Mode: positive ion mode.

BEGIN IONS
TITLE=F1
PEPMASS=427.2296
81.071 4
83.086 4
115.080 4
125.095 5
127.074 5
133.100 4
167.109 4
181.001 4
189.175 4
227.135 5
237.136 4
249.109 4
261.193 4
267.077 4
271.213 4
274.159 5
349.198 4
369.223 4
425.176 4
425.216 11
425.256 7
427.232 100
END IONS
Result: Composition C20H36NaO8+; not identified further. Another ion of the same compound would help confirm this. RT = 4.2 min

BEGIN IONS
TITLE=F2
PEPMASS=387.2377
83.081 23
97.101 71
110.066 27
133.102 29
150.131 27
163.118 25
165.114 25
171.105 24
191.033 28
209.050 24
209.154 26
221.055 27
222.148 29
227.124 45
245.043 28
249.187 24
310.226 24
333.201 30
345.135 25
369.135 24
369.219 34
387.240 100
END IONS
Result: Tentative composition C20H35O7+. Another ion of the same compound would help confirm this. Much of the strong signal is not assigned to this ion. RT = 4.2 min

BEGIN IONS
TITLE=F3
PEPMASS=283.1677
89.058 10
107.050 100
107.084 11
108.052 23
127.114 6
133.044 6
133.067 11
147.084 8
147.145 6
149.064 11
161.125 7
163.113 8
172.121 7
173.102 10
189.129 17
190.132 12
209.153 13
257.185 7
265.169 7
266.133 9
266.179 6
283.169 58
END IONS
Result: Tentative composition C19H23O2+. Confidence 0.59. RT = 4.3 min.
Peak formulas, by exact mass: 283.169: C19H23O2+ precursor | 189.129: C13H17O+ | 163.113: C11H15O+ | 133.067: C9H9O+ | 107.084: C8H11+ | 107.050: C7H7O+

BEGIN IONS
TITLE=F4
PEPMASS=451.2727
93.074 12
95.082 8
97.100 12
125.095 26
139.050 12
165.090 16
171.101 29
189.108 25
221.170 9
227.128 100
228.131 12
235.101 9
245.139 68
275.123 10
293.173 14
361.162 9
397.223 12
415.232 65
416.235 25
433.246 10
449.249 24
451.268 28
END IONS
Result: Tentative composition C21H40NO9+. RT = 4.3 min

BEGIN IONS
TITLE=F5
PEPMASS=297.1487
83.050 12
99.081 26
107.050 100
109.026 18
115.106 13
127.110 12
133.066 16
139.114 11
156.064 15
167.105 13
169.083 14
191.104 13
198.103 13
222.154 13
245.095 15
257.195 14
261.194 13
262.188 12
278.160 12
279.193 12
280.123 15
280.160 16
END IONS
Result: Composition C19H21O3+; not identified further. A better scan would help confirm this. RT = 4.4 min

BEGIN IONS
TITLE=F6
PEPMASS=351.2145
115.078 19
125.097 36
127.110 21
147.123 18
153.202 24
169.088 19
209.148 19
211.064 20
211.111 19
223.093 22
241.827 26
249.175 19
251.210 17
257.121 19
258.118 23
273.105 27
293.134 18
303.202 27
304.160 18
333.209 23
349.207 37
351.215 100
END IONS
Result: Tentative composition C20H31O5+. A better scan would help confirm this. Much of the strong signal is not assigned to this ion. RT = 4.4 min

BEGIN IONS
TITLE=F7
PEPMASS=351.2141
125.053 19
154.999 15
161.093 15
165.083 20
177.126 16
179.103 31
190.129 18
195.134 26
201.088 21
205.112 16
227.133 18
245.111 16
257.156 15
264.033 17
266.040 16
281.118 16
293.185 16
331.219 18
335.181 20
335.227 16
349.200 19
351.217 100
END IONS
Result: Tentative composition C20H31O5+. A better scan would help confirm this. Much of the strong signal is not assigned to this ion. RT = 4.5 min

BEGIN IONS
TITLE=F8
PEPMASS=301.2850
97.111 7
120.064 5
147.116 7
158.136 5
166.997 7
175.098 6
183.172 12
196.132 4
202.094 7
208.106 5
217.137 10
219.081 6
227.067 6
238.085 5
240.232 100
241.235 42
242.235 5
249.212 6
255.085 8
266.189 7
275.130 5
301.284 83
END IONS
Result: Likely formula C17H36N2O2 ([M+H]+, ion C17H37N2O2+). A better scan would help confirm this. Confidence 0.90. RT = 4.7 min.
Peak formulas, by exact mass: 301.284: C17H37N2O2+ precursor | 240.232: C15H30NO+ | 147.116: C11H15+
Candidates for C17H36N2O2 [M+H]+, with the chance of each: lauramidopropyl dimethylamine oxide, CCCCCCCCCCCC(=O)NCCC[N+](C)(C)[O-] (45%) | something else (55%)

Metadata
Sample origin: Homo sapiens
Mass spectrometer: maXis
Time: Week 9
Material: skin swab, lower back
Method: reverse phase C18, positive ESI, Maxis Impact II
Clinical group: healthy
Data set: Lululemon clothes study
